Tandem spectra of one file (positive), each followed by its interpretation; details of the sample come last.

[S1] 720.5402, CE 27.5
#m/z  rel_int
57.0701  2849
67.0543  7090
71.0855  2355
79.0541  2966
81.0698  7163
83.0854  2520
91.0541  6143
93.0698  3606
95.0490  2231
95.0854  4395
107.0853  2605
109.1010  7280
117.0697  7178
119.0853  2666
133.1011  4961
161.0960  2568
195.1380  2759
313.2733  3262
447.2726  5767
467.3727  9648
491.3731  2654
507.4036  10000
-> Likely formula C42H70O8 ([M+NH4]+, ion C42H74NO8+). A better scan would help confirm this.
Assigned peaks: 507.4036 C31H55O5+; 491.3731 C30H51O5+; 467.3727 C28H51O5+; 447.2726 C26H39O6+; 313.2733 C19H37O3+; 195.1380 C12H19O2+; 161.0960 C11H13O+; 133.1011 C10H13+; 119.0853 C9H11+; 117.0697 C9H9+; 109.1010 C8H13+; 107.0853 C8H11+; 95.0854 C7H11+; 95.0490 C6H7O+; 93.0698 C7H9+; 91.0541 C7H7+; 83.0854 C6H11+; 81.0698 C6H9+; 79.0541 C6H7+; 71.0855 C5H11+; 67.0543 C5H7+; 57.0701 C4H9+

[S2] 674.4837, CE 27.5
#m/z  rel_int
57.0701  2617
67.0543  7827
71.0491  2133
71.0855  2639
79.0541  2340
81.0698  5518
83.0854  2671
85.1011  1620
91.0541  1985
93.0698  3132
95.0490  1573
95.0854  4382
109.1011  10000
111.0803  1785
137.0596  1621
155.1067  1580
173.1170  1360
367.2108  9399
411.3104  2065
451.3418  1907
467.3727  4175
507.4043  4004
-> Tentative composition C36H68NO10+.
Assigned peaks: 507.4043 C31H55O5+; 467.3727 C28H51O5+; 451.3418 C27H47O5+; 411.3104 C24H43O5+; 367.2108 C20H31O6+; 173.1170 C9H17O3+; 155.1067 C9H15O2+; 137.0596 C8H9O2+; 111.0803 C7H11O+; 109.1011 C8H13+; 95.0854 C7H11+; 95.0490 C6H7O+; 93.0698 C7H9+; 91.0541 C7H7+; 85.1011 C6H13+; 83.0854 C6H11+; 81.0698 C6H9+; 79.0541 C6H7+; 71.0855 C5H11+; 71.0491 C4H7O+; 67.0543 C5H7+; 57.0701 C4H9+

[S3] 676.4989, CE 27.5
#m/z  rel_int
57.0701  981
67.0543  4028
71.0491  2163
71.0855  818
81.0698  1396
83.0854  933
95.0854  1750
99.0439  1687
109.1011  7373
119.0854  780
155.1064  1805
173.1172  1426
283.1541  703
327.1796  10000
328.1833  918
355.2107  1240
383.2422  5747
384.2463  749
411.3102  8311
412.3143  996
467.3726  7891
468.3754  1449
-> Fragments with one fitting formula: 173.1172 C9H17O3+, 155.1064 C9H15O2+, 119.0854 C9H11+, 109.1011 C8H13+, 99.0439 C5H7O2+, 95.0854 C7H11+, 83.0854 C6H11+, 81.0698 C6H9+, 71.0855 C5H11+, 71.0491 C4H7O+, 67.0543 C5H7+, 57.0701 C4H9+.

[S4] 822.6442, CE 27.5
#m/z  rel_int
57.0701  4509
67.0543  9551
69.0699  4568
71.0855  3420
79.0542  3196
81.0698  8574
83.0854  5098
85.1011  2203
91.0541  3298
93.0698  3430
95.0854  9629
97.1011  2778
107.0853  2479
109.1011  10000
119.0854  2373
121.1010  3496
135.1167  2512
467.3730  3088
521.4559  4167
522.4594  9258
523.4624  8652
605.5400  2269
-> Fragments with one fitting formula: 135.1167 C10H15+, 119.0854 C9H11+, 109.1011 C8H13+, 107.0853 C8H11+, 97.1011 C7H13+, 95.0854 C7H11+, 93.0698 C7H9+, 91.0541 C7H7+, 85.1011 C6H13+, 83.0854 C6H11+, 81.0698 C6H9+, 79.0542 C6H7+, 71.0855 C5H11+, 69.0699 C5H9+, 67.0543 C5H7+, 57.0701 C4H9+. Often a marker: 91.0541 (benzyl or tropylium); isomers are possible.

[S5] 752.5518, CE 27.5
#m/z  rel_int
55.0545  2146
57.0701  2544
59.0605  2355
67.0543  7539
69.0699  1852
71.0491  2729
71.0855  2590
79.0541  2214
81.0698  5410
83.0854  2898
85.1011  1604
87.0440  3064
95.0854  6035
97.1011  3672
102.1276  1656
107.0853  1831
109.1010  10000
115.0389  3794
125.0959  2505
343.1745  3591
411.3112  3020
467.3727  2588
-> Fragments with one fitting formula: 125.0959 C8H13O+, 115.0389 C5H7O3+, 109.1010 C8H13+, 107.0853 C8H11+, 102.1276 C6H16N+, 97.1011 C7H13+, 95.0854 C7H11+, 87.0440 C4H7O2+, 85.1011 C6H13+, 83.0854 C6H11+, 81.0698 C6H9+, 79.0541 C6H7+, 71.0855 C5H11+, 71.0491 C4H7O+, 69.0699 C5H9+, 67.0543 C5H7+, 59.0605 C2H7N2+, 57.0701 C4H9+, 55.0545 C4H7+. Formula candidates: C40H74N5O8+ (score 0.30, explains 100%).

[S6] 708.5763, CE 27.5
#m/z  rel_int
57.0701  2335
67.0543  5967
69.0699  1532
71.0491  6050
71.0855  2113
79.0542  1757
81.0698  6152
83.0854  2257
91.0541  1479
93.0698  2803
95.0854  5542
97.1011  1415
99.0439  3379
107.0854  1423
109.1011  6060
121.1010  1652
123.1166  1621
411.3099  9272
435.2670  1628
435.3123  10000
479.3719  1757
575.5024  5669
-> Likely formula C42H74O7 ([M+NH4]+, ion C42H78NO7+).
Assigned peaks: 575.5024 C37H67O4+; 479.3719 C29H51O5+; 411.3099 C24H43O5+; 109.1011 C8H13+; 107.0854 C8H11+; 99.0439 C5H7O2+; 97.1011 C7H13+; 95.0854 C7H11+; 93.0698 C7H9+; 91.0541 C7H7+; 83.0854 C6H11+; 81.0698 C6H9+; 79.0542 C6H7+; 71.0855 C5H11+; 71.0491 C4H7O+; 69.0699 C5H9+; 67.0543 C5H7+; 57.0701 C4H9+

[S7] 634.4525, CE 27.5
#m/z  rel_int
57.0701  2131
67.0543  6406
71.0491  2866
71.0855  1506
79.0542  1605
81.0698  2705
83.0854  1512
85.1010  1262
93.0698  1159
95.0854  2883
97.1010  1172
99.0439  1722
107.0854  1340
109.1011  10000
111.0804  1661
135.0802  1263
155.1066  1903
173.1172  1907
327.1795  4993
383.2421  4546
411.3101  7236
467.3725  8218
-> Tentative composition C33H64NO10+.
Assigned peaks: 467.3725 C28H51O5+; 411.3101 C24H43O5+; 327.1795 C17H27O6+; 173.1172 C9H17O3+; 155.1066 C9H15O2+; 135.0802 C9H11O+; 111.0804 C7H11O+; 109.1011 C8H13+; 107.0854 C8H11+; 99.0439 C5H7O2+; 97.1010 C7H13+; 95.0854 C7H11+; 93.0698 C7H9+; 85.1010 C6H13+; 83.0854 C6H11+; 81.0698 C6H9+; 79.0542 C6H7+; 71.0855 C5H11+; 71.0491 C4H7O+; 67.0543 C5H7+; 57.0701 C4H9+

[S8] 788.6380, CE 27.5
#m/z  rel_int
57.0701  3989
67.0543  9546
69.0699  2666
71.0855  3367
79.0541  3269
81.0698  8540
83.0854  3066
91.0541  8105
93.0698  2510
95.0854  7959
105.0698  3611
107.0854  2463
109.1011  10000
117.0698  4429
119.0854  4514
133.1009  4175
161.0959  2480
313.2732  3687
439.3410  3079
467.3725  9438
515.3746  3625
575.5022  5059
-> Tentative composition C48H86NO7+.
Assigned peaks: 575.5022 C37H67O4+; 467.3725 C28H51O5+; 439.3410 C26H47O5+; 313.2732 C19H37O3+; 161.0959 C11H13O+; 133.1009 C10H13+; 119.0854 C9H11+; 117.0698 C9H9+; 109.1011 C8H13+; 107.0854 C8H11+; 105.0698 C8H9+; 95.0854 C7H11+; 93.0698 C7H9+; 91.0541 C7H7+; 83.0854 C6H11+; 81.0698 C6H9+; 79.0541 C6H7+; 71.0855 C5H11+; 69.0699 C5H9+; 67.0543 C5H7+; 57.0701 C4H9+

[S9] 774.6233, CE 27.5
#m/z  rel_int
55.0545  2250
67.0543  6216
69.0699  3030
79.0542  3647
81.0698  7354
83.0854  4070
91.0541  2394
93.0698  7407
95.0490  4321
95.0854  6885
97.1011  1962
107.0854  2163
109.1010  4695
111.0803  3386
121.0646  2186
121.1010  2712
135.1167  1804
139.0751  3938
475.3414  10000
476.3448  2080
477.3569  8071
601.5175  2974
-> Likely formula C47H80O7 ([M+NH4]+, ion C47H84NO7+).
Assigned peaks: 601.5175 C39H69O4+; 477.3569 C29H49O5+; 475.3414 C29H47O5+; 139.0751 C8H11O2+; 135.1167 C10H15+; 121.0646 C8H9O+; 111.0803 C7H11O+; 109.1010 C8H13+; 107.0854 C8H11+; 97.1011 C7H13+; 95.0854 C7H11+; 95.0490 C6H7O+; 93.0698 C7H9+; 91.0541 C7H7+; 83.0854 C6H11+; 81.0698 C6H9+; 79.0542 C6H7+; 69.0699 C5H9+; 67.0543 C5H7+; 55.0545 C4H7+

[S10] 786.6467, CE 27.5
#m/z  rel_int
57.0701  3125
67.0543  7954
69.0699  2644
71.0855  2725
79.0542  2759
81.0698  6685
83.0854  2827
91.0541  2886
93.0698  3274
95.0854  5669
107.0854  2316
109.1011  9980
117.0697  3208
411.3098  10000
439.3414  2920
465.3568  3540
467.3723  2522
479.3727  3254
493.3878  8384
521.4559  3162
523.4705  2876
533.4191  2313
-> Fragments with one fitting formula: 117.0697 C9H9+, 109.1011 C8H13+, 107.0854 C8H11+, 95.0854 C7H11+, 93.0698 C7H9+, 91.0541 C7H7+, 83.0854 C6H11+, 81.0698 C6H9+, 79.0542 C6H7+, 71.0855 C5H11+, 69.0699 C5H9+, 67.0543 C5H7+, 57.0701 C4H9+. Often a marker: 91.0541 (benzyl or tropylium); isomers are possible.

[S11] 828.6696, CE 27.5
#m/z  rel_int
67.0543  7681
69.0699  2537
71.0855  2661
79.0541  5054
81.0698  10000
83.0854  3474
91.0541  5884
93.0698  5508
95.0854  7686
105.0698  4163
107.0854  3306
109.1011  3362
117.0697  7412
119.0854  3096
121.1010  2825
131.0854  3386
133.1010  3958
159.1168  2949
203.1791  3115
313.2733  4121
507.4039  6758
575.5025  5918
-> Fragments with one fitting formula: 159.1168 C12H15+, 133.1010 C10H13+, 131.0854 C10H11+, 119.0854 C9H11+, 117.0697 C9H9+, 109.1011 C8H13+, 107.0854 C8H11+, 105.0698 C8H9+, 95.0854 C7H11+, 93.0698 C7H9+, 91.0541 C7H7+, 83.0854 C6H11+, 81.0698 C6H9+, 79.0541 C6H7+, 71.0855 C5H11+, 69.0699 C5H9+, 67.0543 C5H7+. Often a marker: 91.0541 (benzyl or tropylium); isomers are possible.

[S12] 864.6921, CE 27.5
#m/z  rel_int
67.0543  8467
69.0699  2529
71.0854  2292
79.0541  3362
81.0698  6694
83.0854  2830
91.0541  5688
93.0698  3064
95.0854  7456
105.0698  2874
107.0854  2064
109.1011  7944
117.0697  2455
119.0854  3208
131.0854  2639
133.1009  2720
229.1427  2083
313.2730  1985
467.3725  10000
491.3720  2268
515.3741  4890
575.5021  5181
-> Fragments with one fitting formula: 133.1009 C10H13+, 131.0854 C10H11+, 119.0854 C9H11+, 117.0697 C9H9+, 109.1011 C8H13+, 107.0854 C8H11+, 105.0698 C8H9+, 95.0854 C7H11+, 93.0698 C7H9+, 91.0541 C7H7+, 83.0854 C6H11+, 81.0698 C6H9+, 79.0541 C6H7+, 71.0854 C5H11+, 69.0699 C5H9+, 67.0543 C5H7+. Often a marker: 91.0541 (benzyl or tropylium); isomers are possible.

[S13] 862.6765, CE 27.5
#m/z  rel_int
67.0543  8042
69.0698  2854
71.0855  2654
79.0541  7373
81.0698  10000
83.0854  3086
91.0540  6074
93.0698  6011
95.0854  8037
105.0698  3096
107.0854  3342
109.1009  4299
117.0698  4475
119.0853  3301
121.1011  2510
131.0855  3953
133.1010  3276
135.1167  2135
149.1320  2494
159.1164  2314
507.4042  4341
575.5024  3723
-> Fragments with one fitting formula: 159.1164 C12H15+, 149.1320 C11H17+, 135.1167 C10H15+, 133.1010 C10H13+, 131.0855 C10H11+, 119.0853 C9H11+, 117.0698 C9H9+, 109.1009 C8H13+, 107.0854 C8H11+, 105.0698 C8H9+, 95.0854 C7H11+, 93.0698 C7H9+, 91.0540 C7H7+, 83.0854 C6H11+, 81.0698 C6H9+, 79.0541 C6H7+, 71.0855 C5H11+, 69.0698 C5H9+, 67.0543 C5H7+. Often a marker: 91.0540 (benzyl or tropylium); isomers are possible.

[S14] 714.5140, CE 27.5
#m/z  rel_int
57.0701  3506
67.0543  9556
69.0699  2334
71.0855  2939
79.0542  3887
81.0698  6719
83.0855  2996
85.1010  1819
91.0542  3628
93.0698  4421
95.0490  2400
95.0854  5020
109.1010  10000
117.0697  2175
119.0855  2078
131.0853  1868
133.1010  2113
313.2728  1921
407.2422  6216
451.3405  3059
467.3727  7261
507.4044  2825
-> Formula candidates: C39H72NO10+ (score 0.83, explains 94%). If C39H72NO10+: main product ions: 507.4044 C31H55O5+, 467.3727 C28H51O5+, 451.3405 C27H47O5+, 313.2728 C19H37O3+, 133.1010 C10H13+, 131.0853 C10H11+, 119.0855 C9H11+, 117.0697 C9H9+, 109.1010 C8H13+, 95.0854 C7H11+, 95.0490 C6H7O+, 93.0698 C7H9+, 91.0542 C7H7+, 85.1010 C6H13+, 83.0855 C6H11+, 81.0698 C6H9+, 79.0542 C6H7+, 71.0855 C5H11+, 69.0699 C5H9+, 67.0543 C5H7+, 57.0701 C4H9+.

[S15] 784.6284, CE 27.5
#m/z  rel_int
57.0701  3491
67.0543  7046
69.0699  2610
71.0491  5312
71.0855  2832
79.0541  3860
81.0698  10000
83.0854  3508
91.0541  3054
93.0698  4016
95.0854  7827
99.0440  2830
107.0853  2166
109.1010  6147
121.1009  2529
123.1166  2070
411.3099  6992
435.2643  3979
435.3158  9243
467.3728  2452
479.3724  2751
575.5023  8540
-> Fragments with one fitting formula: 109.1010 C8H13+, 107.0853 C8H11+, 99.0440 C5H7O2+, 95.0854 C7H11+, 93.0698 C7H9+, 91.0541 C7H7+, 83.0854 C6H11+, 81.0698 C6H9+, 79.0541 C6H7+, 71.0855 C5H11+, 71.0491 C4H7O+, 69.0699 C5H9+, 67.0543 C5H7+, 57.0701 C4H9+. Often a marker: 91.0541 (benzyl or tropylium); isomers are possible.

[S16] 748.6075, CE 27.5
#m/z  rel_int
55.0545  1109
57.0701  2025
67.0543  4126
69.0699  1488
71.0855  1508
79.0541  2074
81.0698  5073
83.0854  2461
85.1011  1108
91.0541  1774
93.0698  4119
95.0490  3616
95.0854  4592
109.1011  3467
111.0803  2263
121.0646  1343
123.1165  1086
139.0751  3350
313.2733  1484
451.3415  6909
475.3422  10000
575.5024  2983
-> Tentative composition C45H82NO7+.
Assigned peaks: 575.5024 C37H67O4+; 475.3422 C29H47O5+; 451.3415 C27H47O5+; 313.2733 C19H37O3+; 139.0751 C8H11O2+; 121.0646 C8H9O+; 111.0803 C7H11O+; 109.1011 C8H13+; 95.0854 C7H11+; 95.0490 C6H7O+; 93.0698 C7H9+; 91.0541 C7H7+; 85.1011 C6H13+; 83.0854 C6H11+; 81.0698 C6H9+; 79.0541 C6H7+; 71.0855 C5H11+; 69.0699 C5H9+; 67.0543 C5H7+; 57.0701 C4H9+; 55.0545 C4H7+

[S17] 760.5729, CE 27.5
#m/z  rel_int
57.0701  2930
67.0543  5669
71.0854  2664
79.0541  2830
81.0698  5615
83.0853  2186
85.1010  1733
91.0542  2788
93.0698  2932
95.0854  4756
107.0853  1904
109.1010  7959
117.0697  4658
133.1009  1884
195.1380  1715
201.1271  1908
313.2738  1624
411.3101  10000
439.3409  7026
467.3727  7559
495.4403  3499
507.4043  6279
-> Fragments with one fitting formula: 133.1009 C10H13+, 117.0697 C9H9+, 109.1010 C8H13+, 107.0853 C8H11+, 95.0854 C7H11+, 93.0698 C7H9+, 91.0542 C7H7+, 85.1010 C6H13+, 83.0853 C6H11+, 81.0698 C6H9+, 79.0541 C6H7+, 71.0854 C5H11+, 67.0543 C5H7+, 57.0701 C4H9+. Often a marker: 91.0542 (benzyl or tropylium); isomers are possible.

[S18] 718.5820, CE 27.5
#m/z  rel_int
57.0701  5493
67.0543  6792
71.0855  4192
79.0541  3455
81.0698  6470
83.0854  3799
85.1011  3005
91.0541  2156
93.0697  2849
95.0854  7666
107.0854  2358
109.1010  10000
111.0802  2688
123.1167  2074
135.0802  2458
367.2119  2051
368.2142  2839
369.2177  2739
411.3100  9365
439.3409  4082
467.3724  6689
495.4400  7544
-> Fragments with one fitting formula: 135.0802 C9H11O+, 111.0802 C7H11O+, 109.1010 C8H13+, 107.0854 C8H11+, 95.0854 C7H11+, 93.0697 C7H9+, 91.0541 C7H7+, 85.1011 C6H13+, 83.0854 C6H11+, 81.0698 C6H9+, 79.0541 C6H7+, 71.0855 C5H11+, 67.0543 C5H7+, 57.0701 C4H9+. Often a marker: 91.0541 (benzyl or tropylium); isomers are possible.

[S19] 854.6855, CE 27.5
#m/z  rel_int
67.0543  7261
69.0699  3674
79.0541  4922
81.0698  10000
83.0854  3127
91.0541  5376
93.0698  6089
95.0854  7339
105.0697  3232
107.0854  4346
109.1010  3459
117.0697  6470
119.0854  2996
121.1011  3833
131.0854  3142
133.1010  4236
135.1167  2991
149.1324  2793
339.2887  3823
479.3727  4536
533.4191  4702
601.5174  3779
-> Fragments with one fitting formula: 149.1324 C11H17+, 135.1167 C10H15+, 133.1010 C10H13+, 131.0854 C10H11+, 119.0854 C9H11+, 117.0697 C9H9+, 109.1010 C8H13+, 107.0854 C8H11+, 105.0697 C8H9+, 95.0854 C7H11+, 93.0698 C7H9+, 91.0541 C7H7+, 83.0854 C6H11+, 81.0698 C6H9+, 79.0541 C6H7+, 69.0699 C5H9+, 67.0543 C5H7+. Often a marker: 91.0541 (benzyl or tropylium); isomers are possible. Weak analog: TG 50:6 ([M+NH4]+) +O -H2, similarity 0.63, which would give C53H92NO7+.

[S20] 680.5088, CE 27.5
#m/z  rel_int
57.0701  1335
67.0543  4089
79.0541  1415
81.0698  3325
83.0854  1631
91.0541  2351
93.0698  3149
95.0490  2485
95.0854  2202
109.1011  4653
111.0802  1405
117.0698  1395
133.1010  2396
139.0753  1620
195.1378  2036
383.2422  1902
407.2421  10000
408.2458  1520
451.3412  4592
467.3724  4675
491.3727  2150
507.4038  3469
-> Tentative composition C39H70NO8+.
Assigned peaks: 507.4038 C31H55O5+; 491.3727 C30H51O5+; 467.3724 C28H51O5+; 451.3412 C27H47O5+; 407.2421 C23H35O6+; 383.2422 C21H35O6+; 195.1378 C12H19O2+; 139.0753 C8H11O2+; 133.1010 C10H13+; 117.0698 C9H9+; 111.0802 C7H11O+; 109.1011 C8H13+; 95.0854 C7H11+; 95.0490 C6H7O+; 93.0698 C7H9+; 91.0541 C7H7+; 83.0854 C6H11+; 81.0698 C6H9+; 79.0541 C6H7+; 67.0543 C5H7+; 57.0701 C4H9+

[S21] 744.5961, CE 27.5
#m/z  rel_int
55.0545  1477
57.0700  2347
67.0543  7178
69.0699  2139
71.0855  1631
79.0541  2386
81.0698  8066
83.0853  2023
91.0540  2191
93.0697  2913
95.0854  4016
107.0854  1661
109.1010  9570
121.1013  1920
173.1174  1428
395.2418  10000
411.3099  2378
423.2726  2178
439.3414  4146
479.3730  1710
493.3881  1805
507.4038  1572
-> Tentative composition C42H82NO9+.
Assigned peaks: 439.3414 C26H47O5+; 411.3099 C24H43O5+; 395.2418 C22H35O6+; 173.1174 C9H17O3+; 109.1010 C8H13+; 107.0854 C8H11+; 95.0854 C7H11+; 93.0697 C7H9+; 91.0540 C7H7+; 83.0853 C6H11+; 81.0698 C6H9+; 79.0541 C6H7+; 71.0855 C5H11+; 69.0699 C5H9+; 67.0543 C5H7+; 57.0700 C4H9+; 55.0545 C4H7+

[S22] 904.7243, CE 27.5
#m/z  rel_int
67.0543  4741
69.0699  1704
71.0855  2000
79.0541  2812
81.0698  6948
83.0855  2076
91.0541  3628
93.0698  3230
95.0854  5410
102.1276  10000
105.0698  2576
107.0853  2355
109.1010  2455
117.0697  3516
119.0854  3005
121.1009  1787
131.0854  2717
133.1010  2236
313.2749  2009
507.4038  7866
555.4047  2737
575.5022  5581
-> Fragments with one fitting formula: 133.1010 C10H13+, 131.0854 C10H11+, 119.0854 C9H11+, 117.0697 C9H9+, 109.1010 C8H13+, 107.0853 C8H11+, 105.0698 C8H9+, 102.1276 C6H16N+, 95.0854 C7H11+, 93.0698 C7H9+, 91.0541 C7H7+, 83.0855 C6H11+, 81.0698 C6H9+, 79.0541 C6H7+, 71.0855 C5H11+, 69.0699 C5H9+, 67.0543 C5H7+. Often a marker: 91.0541 (benzyl or tropylium); isomers are possible.
